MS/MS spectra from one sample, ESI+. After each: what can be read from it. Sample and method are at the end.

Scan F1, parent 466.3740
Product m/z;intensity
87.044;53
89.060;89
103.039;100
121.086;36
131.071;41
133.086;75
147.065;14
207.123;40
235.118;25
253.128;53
Ion C24H52NO7+, likely [M+NH4]+ of C24H48O7; structure open. Elutes at 7.4 min.
Assigned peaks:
253.128 = C10H21O7+
235.118 = C10H19O6+
207.123 = C9H19O5+
147.065 = C6H11O4+
131.071 = C6H11O3+
121.086 = C5H13O3+
103.039 = C4H7O3+
87.044 = C4H7O2+

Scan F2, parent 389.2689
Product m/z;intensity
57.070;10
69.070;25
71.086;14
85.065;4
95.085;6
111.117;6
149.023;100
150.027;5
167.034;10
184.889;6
Ion C24H37O4+, likely [M+H]+ of C24H36O4; structure open. Elutes at 7.4 min.
Ranked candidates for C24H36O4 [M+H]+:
0.13 2-O-(2-cyclohexylethyl) 1-O-octyl benzene-1,2-dicarboxylate, CCCCCCCCOC(=O)c1ccccc1C(=O)OCCC1CCCCC1
0.13 CCCCC(CC)COC(=O)c1ccccc1C(=O)OCCC1CCCCC1
0.05 2-O-(2-ethylcyclohexyl) 1-O-octyl benzene-1,2-dicarboxylate, CCCCCCCCOC(=O)c1ccccc1C(=O)OC1CCCCC1CC
0.69 none of these
Assigned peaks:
167.034 = C8H7O4+
149.023 = C8H5O3+
111.117 = C8H15+
95.085 = C7H11+
85.065 = C5H9O+
71.086 = C5H11+
69.070 = C5H9+
57.070 = C4H9+

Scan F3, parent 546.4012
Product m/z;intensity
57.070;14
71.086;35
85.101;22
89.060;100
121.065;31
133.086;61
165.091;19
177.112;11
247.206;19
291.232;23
[M+NH4]+ of C29H52O8; a weak lead is CCCCCCCCCc1ccc(OCCOCCOCCOCCOCCOCCOCCO)cc1 or something close to it. Elutes at 6.8 min.
Ranked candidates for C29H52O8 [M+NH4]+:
0.22 CCCCCCCCCc1ccc(OCCOCCOCCOCCOCCOCCOCCO)cc1
0.18 CCCCCCC(C)(C)c1ccc(OCCOCCOCCOCCOCCOCCOCCO)cc1
0.60 none of these
Assigned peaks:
291.232 = C19H31O2+
247.206 = C17H27O+
165.091 = C10H13O2+
121.065 = C8H9O+
85.101 = C6H13+
71.086 = C5H11+
57.070 = C4H9+

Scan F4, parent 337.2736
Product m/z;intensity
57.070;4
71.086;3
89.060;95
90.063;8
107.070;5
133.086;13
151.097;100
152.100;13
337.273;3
Ion C21H37O3+, likely [M+H]+ of C21H36O3; structure open. Some main peaks are unassigned, so the spectrum may be mixed. Elutes at 6.9 min.

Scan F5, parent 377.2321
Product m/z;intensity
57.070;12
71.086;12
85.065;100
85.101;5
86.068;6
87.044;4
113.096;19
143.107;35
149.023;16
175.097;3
Ion C22H33O5+, likely [M+H]+ of C22H32O5; structure open. Elutes at 7.1 min.
Assigned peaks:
149.023 = C8H5O3+
143.107 = C8H15O2+
113.096 = C7H13O+
87.044 = C4H7O2+
85.101 = C6H13+
85.065 = C5H9O+
71.086 = C5H11+
57.070 = C4H9+

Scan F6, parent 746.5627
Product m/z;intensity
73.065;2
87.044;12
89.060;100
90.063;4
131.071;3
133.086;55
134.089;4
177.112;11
Ion C37H80NO13+, likely [M+NH4]+ of C37H76O13; structure open. Likely class: Organooxygen compounds. Elutes at 7.1 min.
Ranked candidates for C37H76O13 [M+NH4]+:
0.46 CCCCCCCCCCCCCOCCOCCOCCOCCOCCOCCOCCOCCOCCOCCOCCOCCO
0.04 CC(C)CCCCCCCCCCOCCOCCOCCOCCOCCOCCOCCOCCOCCOCCOCCOCCO
0.50 none of these
Assigned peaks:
177.112 = C8H17O4+
133.086 = C6H13O3+
89.060 = C4H9O2+
87.044 = C4H7O2+

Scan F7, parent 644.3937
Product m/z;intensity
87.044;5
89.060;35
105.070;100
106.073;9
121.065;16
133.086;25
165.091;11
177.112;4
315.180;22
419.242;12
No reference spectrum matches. Tentative formulas, best first: C32H58N3O8S+ (score 0.36, explains 98%). Fragments with one fitting formula: 165.091 C10H13O2+, 133.086 C6H13O3+, 121.065 C8H9O+, 105.070 C8H9+, 89.060 C4H9O2+. Possible markers: 133.086 (polyethylene glycol unit), 89.060 (polyethylene glycol unit). Elutes at 7.2 min.

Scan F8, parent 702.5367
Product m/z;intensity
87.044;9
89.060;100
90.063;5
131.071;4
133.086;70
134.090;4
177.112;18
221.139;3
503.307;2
Tentative composition C35H76NO12+. Elutes at 7.1 min.
Ranked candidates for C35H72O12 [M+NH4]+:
0.41 CCCCCCCCCCCCCOCCOCCOCCOCCOCCOCCOCCOCCOCCOCCOCCO
0.59 none of these
Assigned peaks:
177.112 = C8H17O4+
133.086 = C6H13O3+
89.060 = C4H9O2+
87.044 = C4H7O2+

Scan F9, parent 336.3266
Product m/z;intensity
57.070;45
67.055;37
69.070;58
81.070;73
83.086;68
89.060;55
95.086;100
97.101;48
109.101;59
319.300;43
Tentatively the lipid FA 22:2 amide (C22H41NO, [M+H]+). Elutes at 7.3 min.
Assigned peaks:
319.300 = C22H39O+ (NH3 lost)
109.101 = C8H13+
97.101 = C7H13+
95.086 = C7H11+
83.086 = C6H11+
81.070 = C6H9+
69.070 = C5H9+
67.055 = C5H7+
57.070 = C4H9+

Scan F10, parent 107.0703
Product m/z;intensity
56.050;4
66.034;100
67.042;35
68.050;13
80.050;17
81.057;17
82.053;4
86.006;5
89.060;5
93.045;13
Tentative composition C4H11O3+. This spectrum alone may not be enough to confirm it. Some main peaks are unassigned, so the spectrum may be mixed. Elutes at 7.3 min.

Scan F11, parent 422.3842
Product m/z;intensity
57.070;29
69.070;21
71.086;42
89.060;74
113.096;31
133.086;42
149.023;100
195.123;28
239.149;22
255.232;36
Tentative composition C23H52NO5+. Elutes at 7.3 min.
Assigned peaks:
195.123 = C8H19O5+
113.096 = C7H13O+
71.086 = C5H11+
69.070 = C5H9+
57.070 = C4H9+

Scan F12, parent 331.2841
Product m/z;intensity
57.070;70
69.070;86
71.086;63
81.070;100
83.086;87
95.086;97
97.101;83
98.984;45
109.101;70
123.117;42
[M+H]+ of C19H38O4; a weak lead is methyl 10,18-dihydroxyoctadecanoate, COC(=O)CCCCCCCCC(O)CCCCCCCCO or something close to it. Elutes at 6.8 min.
Ranked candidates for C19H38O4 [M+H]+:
0.18 methyl 9,18-dihydroxyoctadecanoate, COC(=O)CCCCCCCC(O)CCCCCCCCCO
0.16 methyl 10,18-dihydroxyoctadecanoate, COC(=O)CCCCCCCCC(O)CCCCCCCCO
0.04 methyl 9,10-dihydroxyoctadecanoate, CCCCCCCCC(O)C(O)CCCCCCCC(=O)OC
0.62 none of these
Assigned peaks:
123.117 = C9H15+
109.101 = C8H13+
97.101 = C7H13+
95.086 = C7H11+
83.086 = C6H11+
81.070 = C6H9+
71.086 = C5H11+
69.070 = C5H9+
57.070 = C4H9+

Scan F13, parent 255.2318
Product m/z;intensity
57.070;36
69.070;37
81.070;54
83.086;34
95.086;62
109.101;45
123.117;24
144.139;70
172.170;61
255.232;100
The ion is C16H31O2+. Elutes at 6.8 min.
Assigned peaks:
255.232 = C16H31O2+ precursor
123.117 = C9H15+ (C7H16O2 lost)
109.101 = C8H13+ (C8H18O2 lost)
95.086 = C7H11+ (C9H20O2 lost)
83.086 = C6H11+ (C10H20O2 lost)
81.070 = C6H9+ (C10H22O2 lost)
69.070 = C5H9+ (C11H22O2 lost)
57.070 = C4H9+ (C12H22O2 lost)

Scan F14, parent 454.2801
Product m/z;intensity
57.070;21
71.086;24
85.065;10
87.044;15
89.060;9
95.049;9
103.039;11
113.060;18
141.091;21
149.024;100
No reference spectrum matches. Tentative formulas, best first: C24H40NO7+ (score 0.84, explains 93%). Assuming C24H40NO7+: assigned ions: 149.024 C8H5O3+, 141.091 C8H13O2+, 113.060 C6H9O2+, 103.039 C4H7O3+, 95.049 C6H7O+, 87.044 C4H7O2+, 85.065 C5H9O+, 71.086 C5H11+, 57.070 C4H9+. Elutes at 7.1 min.

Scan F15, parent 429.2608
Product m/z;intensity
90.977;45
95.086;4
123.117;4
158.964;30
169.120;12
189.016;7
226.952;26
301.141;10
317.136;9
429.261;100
Ion C24H38NaO5+, likely [M+Na]+ of C24H38O5; structure open. Elutes at 7.3 min.

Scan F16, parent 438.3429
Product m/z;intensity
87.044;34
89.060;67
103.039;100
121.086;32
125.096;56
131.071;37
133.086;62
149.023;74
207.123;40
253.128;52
Tentative composition C22H48NO7+. Elutes at 6.9 min.
Ranked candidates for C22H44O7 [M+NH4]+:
0.17 3,6,9,12,15-Pentaoxaheptacosanoicacid, CCCCCCCCCCCCOCCOCCOCCOCCOCC(=O)O
0.07 CCCCCCCCCCCCOC(=O)COCCOCCOCCOCCO (in silico)
0.76 none of these
Assigned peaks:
253.128 = C10H21O7+ (C12H27N lost)
207.123 = C9H19O5+
133.086 = C6H13O3+
131.071 = C6H11O3+
125.096 = C8H13O+
121.086 = C5H13O3+
103.039 = C4H7O3+
89.060 = C4H9O2+
87.044 = C4H7O2+

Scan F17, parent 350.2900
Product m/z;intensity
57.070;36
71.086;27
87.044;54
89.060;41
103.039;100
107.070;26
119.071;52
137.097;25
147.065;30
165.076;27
Tentative composition C18H40NO5+. Elutes at 6.9 min.
Assigned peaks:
165.076 = C6H13O5+ (C12H27N lost)
147.065 = C6H11O4+
137.097 = C9H13O+
119.071 = C5H11O3+
107.070 = C4H11O3+
103.039 = C4H7O3+
87.044 = C4H7O2+
71.086 = C5H11+
57.070 = C4H9+

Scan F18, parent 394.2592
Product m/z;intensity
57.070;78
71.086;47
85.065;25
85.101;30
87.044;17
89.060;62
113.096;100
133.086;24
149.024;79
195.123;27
Ion C22H36NO5+, likely [M+NH4]+ of C22H32O5; structure open. Elutes at 7.0 min.
Assigned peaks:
195.123 = C8H19O5+ (C14H17N lost)
149.024 = C8H5O3+
113.096 = C7H13O+
87.044 = C4H7O2+
85.101 = C6H13+
85.065 = C5H9O+
71.086 = C5H11+
57.070 = C4H9+

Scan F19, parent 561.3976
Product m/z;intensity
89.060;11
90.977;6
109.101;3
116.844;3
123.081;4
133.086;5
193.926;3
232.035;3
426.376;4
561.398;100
Tentative composition C28H58NaO9+. Elutes at 6.9 min.

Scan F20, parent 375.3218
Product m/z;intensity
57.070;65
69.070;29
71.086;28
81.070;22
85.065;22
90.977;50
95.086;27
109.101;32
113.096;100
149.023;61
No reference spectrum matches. No confident formula. Fragments with one fitting formula: 113.096 C7H13O+, 109.101 C8H13+, 95.086 C7H11+, 85.065 C5H9O+, 81.070 C6H9+, 71.086 C5H11+, 69.070 C5H9+, 57.070 C4H9+. Elutes at 7.0 min.

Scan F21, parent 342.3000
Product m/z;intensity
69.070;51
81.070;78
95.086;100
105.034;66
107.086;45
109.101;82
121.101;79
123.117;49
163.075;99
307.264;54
Ion C20H40NO3+, likely [M+NH4]+ of C20H36O3; structure open. Elutes at 6.9 min.
Assigned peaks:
307.264 = C20H35O2+ (H2O + NH3 lost)
123.117 = C9H15+
121.101 = C9H13+
109.101 = C8H13+
107.086 = C8H11+
105.034 = C7H5O+
95.086 = C7H11+
81.070 = C6H9+
69.070 = C5H9+

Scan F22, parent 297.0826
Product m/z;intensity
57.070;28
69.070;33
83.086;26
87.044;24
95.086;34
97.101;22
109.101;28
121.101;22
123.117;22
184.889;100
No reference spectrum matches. No confident formula. Fragments with one fitting formula: 95.086 C7H11+, 87.044 C4H7O2+, 83.086 C6H11+, 69.070 C5H9+, 57.070 C4H9+. Elutes at 7.3 min.

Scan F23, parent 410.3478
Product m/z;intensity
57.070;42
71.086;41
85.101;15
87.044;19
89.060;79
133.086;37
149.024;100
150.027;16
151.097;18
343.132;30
The ion is C21H48NO6+. Elutes at 6.8 min.
Assigned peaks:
151.097 = C6H15O4+
87.044 = C4H7O2+
85.101 = C6H13+
71.086 = C5H11+
57.070 = C4H9+

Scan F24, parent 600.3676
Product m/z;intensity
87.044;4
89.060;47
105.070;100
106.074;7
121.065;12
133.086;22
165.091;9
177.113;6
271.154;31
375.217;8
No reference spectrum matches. No confident formula. Fragments with one fitting formula: 165.091 C10H13O2+, 133.086 C6H13O3+, 121.065 C8H9O+, 105.070 C8H9+, 89.060 C4H9O2+. Possible markers: 133.086 (polyethylene glycol unit), 89.060 (polyethylene glycol unit). Elutes at 7.2 min.

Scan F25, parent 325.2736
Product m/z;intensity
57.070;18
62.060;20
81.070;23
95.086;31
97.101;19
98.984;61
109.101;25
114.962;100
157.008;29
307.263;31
The ion is C20H37O3+. Elutes at 7.3 min.
Assigned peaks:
307.263 = C20H35O2+ (H2O lost)
109.101 = C8H13+
97.101 = C7H13+
95.086 = C7H11+
81.070 = C6H9+
57.070 = C4H9+

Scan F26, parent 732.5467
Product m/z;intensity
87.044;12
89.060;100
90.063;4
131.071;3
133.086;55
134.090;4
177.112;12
[M+NH4]+ of C36H74O13; a weak lead is CCCCCCCCCCCCOCCOCCOCCOCCOCCOCCOCCOCCOCCOCCOCCOCCO or something close to it. Likely class: Organooxygen compounds. Elutes at 6.8 min.
Ranked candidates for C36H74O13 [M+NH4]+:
0.53 CCCCCCCCCCCCOCCOCCOCCOCCOCCOCCOCCOCCOCCOCCOCCOCCO
0.47 none of these
Assigned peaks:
177.112 = C8H17O4+
133.086 = C6H13O3+
89.060 = C4H9O2+
87.044 = C4H7O2+

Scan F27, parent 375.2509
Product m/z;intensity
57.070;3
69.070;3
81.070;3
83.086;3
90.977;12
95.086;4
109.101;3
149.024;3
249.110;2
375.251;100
Ion C21H36NaO4+, likely [M+Na]+ of C21H36O4; structure open. This ion alone may not settle the call. Elutes at 6.9 min.
Assigned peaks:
375.251 = C21H36NaO4+ precursor
249.110 = C12H18NaO4+ (C9H18 lost)
109.101 = C8H13+
95.086 = C7H11+
83.086 = C6H11+
81.070 = C6H9+
69.070 = C5H9+
57.070 = C4H9+

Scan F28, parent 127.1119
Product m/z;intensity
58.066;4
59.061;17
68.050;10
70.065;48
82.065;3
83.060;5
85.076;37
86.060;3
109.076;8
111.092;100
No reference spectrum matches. No confident formula. Fragments with one fitting formula: 111.092 C6H11N2+, 85.076 C4H9N2+, 83.060 C4H7N2+, 70.065 C4H8N+, 68.050 C4H6N+, 59.061 C2H7N2+. Possible markers: 70.065 (proline immonium). Elutes at 7.4 min.

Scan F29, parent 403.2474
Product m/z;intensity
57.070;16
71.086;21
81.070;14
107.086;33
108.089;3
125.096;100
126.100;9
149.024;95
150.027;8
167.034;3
Ion C24H35O5+, likely [M+H]+ of C24H34O5; structure open. Elutes at 6.9 min.
Assigned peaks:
149.024 = C8H5O3+
125.096 = C8H13O+
107.086 = C8H11+
81.070 = C6H9+
71.086 = C5H11+
57.070 = C4H9+

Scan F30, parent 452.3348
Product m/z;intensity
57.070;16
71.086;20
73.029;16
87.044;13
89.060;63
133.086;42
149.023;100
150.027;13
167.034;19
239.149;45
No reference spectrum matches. No confident formula. Fragments with one fitting formula: 167.034 C8H7O4+, 133.086 C6H13O3+, 89.060 C4H9O2+, 87.044 C4H7O2+, 73.029 C3H5O2+, 71.086 C5H11+, 57.070 C4H9+. Possible markers: 133.086 (polyethylene glycol unit), 89.060 (polyethylene glycol unit). Elutes at 7.4 min.

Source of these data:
Mass spectrometer: Q Exactive
Study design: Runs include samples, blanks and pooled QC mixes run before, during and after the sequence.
Run type: blank
Dataset: Laboratory UC Berkeley Metabolomics
